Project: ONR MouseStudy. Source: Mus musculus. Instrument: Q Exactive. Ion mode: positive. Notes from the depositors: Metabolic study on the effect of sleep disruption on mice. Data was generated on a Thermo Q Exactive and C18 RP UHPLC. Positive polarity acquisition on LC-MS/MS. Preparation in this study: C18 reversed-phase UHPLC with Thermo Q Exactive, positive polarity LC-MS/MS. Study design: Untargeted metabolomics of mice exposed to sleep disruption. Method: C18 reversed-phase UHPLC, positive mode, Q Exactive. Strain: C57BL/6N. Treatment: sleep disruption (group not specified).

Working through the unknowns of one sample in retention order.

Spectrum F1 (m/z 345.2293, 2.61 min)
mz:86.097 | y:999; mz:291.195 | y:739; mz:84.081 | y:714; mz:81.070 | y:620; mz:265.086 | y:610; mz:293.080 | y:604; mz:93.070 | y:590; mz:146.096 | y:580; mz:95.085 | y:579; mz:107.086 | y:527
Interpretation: Small ions: 146.096 C10H12N+, 107.086 C8H11+, 95.085 C7H11+, 93.070 C7H9+, 86.097 C5H12N+, 84.081 C5H10N+, 81.070 C6H9+. Often a marker: 86.097 (leucine or isoleucine immonium), 84.081 (lysine or pipecolate immonium); isomers are possible.

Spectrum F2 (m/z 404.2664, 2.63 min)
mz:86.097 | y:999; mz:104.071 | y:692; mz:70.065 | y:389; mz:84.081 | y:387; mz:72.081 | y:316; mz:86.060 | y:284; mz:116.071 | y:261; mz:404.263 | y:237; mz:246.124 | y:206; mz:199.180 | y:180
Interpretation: Ion formula probably C20H38NO7+. This scan alone may not settle the call. (p = 0.53)

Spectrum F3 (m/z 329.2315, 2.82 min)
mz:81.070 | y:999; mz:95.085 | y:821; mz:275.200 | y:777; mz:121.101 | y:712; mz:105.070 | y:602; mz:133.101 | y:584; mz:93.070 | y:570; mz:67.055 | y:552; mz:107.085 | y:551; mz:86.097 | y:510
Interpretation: Mass differences fit 3 H2O to 275.200. Small ions: 107.085 C8H11+, 105.070 C8H9+, 95.085 C7H11+, 93.070 C7H9+, 86.097 C5H12N+, 81.070 C6H9+, 67.055 C5H7+. Often a marker: 86.097 (leucine or isoleucine immonium); isomers are possible.

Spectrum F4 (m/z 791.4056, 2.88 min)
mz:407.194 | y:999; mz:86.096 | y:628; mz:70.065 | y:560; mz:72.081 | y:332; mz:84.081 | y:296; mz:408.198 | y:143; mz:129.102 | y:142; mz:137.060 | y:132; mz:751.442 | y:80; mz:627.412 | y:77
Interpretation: Small ions: 86.096 C5H12N+, 84.081 C5H10N+, 72.081 C4H10N+, 70.065 C4H8N+. Often a marker: 86.096 (leucine or isoleucine immonium), 84.081 (lysine or pipecolate immonium), 70.065 (proline immonium); isomers are possible.

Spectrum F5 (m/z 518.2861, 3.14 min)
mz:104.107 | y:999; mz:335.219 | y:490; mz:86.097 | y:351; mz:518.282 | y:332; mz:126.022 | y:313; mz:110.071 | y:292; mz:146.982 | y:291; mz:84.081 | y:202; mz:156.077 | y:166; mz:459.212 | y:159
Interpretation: Mass differences fit C3H9N to 459.212. Small ions: 104.107 C5H14NO+, 86.097 C5H12N+, 84.081 C5H10N+. Often a marker: 104.107 (choline), 86.097 (leucine or isoleucine immonium), 84.081 (lysine or pipecolate immonium); isomers are possible.

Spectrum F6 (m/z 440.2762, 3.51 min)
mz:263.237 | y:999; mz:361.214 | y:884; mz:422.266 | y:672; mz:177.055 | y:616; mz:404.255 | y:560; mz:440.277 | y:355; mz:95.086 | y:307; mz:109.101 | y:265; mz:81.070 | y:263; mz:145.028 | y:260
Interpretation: Mass differences fit H2O to 422.266, 2 H2O to 404.255. Assigned ions: 422.266 C20H41NO6P+, 361.214 C18H34O5P+, 263.237 C18H31O+. Ion formula probably C20H43NO7P+. (p = 0.70)

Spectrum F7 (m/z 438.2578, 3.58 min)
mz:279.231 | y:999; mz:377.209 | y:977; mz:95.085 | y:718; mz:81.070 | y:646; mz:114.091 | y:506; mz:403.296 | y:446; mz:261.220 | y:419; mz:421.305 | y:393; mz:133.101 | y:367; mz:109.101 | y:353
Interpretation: Small ions: 109.101 C8H13+, 95.085 C7H11+, 81.070 C6H9+.

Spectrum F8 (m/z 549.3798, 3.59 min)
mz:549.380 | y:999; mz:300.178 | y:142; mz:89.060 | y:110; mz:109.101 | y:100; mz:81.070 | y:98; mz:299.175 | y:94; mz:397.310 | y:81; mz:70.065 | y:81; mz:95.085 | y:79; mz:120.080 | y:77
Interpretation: Small ions: 120.080 C8H10N+, 109.101 C8H13+, 95.085 C7H11+, 89.060 C4H9O2+, 81.070 C6H9+, 70.065 C4H8N+. Often a marker: 120.080 (phenylalanine immonium), 89.060 (polyethylene glycol unit), 70.065 (proline immonium); isomers are possible.

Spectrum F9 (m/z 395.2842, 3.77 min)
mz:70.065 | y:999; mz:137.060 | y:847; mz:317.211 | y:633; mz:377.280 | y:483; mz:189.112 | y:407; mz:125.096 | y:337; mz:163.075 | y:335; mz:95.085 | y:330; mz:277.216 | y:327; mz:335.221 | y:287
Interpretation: Small ions: 95.085 C7H11+, 70.065 C4H8N+. Often a marker: 70.065 (proline immonium); isomers are possible.

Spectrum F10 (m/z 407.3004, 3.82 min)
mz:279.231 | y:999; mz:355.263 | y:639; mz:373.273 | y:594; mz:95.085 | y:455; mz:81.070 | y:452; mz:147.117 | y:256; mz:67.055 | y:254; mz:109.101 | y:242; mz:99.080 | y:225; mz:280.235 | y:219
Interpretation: Fragment formulas: 279.231 C18H31O2+, 147.117 C11H15+, 95.085 C7H11+, 81.070 C6H9+. Likely formula C21H42O7 ([M+H]+, ion C21H43O7+). (p = 0.74)

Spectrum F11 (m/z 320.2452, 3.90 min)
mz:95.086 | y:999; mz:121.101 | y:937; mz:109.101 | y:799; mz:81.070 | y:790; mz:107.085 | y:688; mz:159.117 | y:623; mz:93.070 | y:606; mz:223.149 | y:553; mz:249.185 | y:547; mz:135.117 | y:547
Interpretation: Likely formula C16H30O5 ([M+NH4]+, ion C16H34NO5+). This scan alone may not settle the call. (p = 0.76)

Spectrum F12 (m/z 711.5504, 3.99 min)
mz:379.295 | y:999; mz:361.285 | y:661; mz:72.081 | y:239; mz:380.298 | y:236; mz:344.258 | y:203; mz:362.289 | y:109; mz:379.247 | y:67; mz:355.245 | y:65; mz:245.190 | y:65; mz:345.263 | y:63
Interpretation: Small ions: 72.081 C4H10N+. Tentative formulas, best first: C40H75N2O8+ (score 0.18, explains 100%).

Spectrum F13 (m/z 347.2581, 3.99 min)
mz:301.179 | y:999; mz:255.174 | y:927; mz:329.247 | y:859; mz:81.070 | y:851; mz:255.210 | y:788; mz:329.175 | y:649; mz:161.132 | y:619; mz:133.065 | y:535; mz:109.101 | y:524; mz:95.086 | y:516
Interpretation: Mass differences fit H2O to 329.247. Ion formula probably C22H35O3+. (p = 0.69)

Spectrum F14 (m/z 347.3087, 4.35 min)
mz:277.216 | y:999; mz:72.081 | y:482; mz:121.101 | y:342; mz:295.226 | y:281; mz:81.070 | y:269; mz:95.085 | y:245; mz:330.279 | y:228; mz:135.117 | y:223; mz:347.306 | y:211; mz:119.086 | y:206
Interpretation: Small ions: 135.117 C10H15+, 119.086 C9H11+, 95.085 C7H11+, 81.070 C6H9+, 72.081 C4H10N+.

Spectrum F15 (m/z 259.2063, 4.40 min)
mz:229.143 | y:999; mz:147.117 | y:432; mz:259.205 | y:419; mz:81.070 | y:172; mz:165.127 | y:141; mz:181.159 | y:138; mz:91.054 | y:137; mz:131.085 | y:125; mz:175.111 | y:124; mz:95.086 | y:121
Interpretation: Mass differences fit C6H6 to 181.159. Main product ions: 165.127 C11H17O+, 147.117 C11H15+, 81.070 C6H9+. Ion formula probably C18H27O+. (p = 0.79)

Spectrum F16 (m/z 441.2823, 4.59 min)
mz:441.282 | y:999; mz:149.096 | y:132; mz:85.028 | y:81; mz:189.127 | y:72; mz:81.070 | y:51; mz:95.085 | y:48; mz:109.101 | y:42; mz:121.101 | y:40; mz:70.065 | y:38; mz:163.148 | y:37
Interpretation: Small ions: 163.148 C12H19+, 109.101 C8H13+, 95.085 C7H11+, 85.028 C4H5O2+, 81.070 C6H9+, 70.065 C4H8N+. Often a marker: 70.065 (proline immonium); isomers are possible.

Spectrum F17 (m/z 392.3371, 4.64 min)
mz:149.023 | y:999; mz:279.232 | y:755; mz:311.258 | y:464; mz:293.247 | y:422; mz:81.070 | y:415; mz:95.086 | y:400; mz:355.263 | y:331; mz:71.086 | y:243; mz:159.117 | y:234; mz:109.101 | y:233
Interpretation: Fragments: 311.258 C19H35O3+, 293.247 C19H33O2+, 279.232 C18H31O2+, 95.086 C7H11+, 81.070 C6H9+, 71.086 C5H11+. Likely formula C21H42O5 ([M+NH4]+, ion C21H46NO5+). Likely class: Fatty Acyls. (p = 0.95).
Chance of each structure for C21H42O5 [M+NH4]+: 10,13,15-trimethoxyoctadecanoic acid, CCCC(CC(CCC(CCCCCCCCC(=O)O)OC)OC)OC, p=0.05; 9,12,15-trimethoxyoctadecanoic acid, CCCC(CCC(CCC(CCCCCCCC(=O)O)OC)OC)OC, p=0.04; 6,9,12-trimethoxyoctadecanoic acid, CCCCCCC(CCC(CCC(CCCCC(=O)O)OC)OC)OC, p=0.04; 9,13,15-trimethoxyoctadecanoic acid, CCCC(CC(CCCC(CCCCCCCC(=O)O)OC)OC)OC, p=0.04; COC(=O)CCCCCCCC(OC)C(CCCCCCCCO)OC (in silico), p=0.03; something else, p=0.80

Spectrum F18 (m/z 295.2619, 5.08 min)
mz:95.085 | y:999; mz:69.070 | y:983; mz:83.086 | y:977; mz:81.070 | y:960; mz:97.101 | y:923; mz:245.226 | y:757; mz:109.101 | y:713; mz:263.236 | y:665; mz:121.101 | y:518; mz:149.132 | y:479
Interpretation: Mass differences fit CH4O to 263.236. Fragments: 95.085 C7H11+, 83.086 C6H11+, 69.070 C5H9+. A weak lead: FA 18:1;O methyl ester, C19H36O3, [M+H-H2O]+. (p = 0.66)

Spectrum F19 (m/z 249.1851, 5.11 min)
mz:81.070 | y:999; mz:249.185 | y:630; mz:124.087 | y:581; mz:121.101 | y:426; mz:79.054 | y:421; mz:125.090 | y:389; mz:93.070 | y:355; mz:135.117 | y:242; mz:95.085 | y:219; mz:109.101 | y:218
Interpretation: Peaks explained: 81.070 C6H9+, 79.054 C6H7+. Likely formula C16H24O2 ([M+H]+, ion C16H25O2+). (p = 0.82).
Chance of each structure for C16H24O2 [M+H]+: 4-[3]-ladderane-butanoic acid, O=C(O)CCCC1CCC2C(C1)C1C3CCC3C21, p=0.06; 16-methyl-1-oxacyclohexadeca-8,11,14-trien-2-one, CC1C=CCC=CCC=CCCCCCC(=O)O1, p=0.03; something else, p=0.91
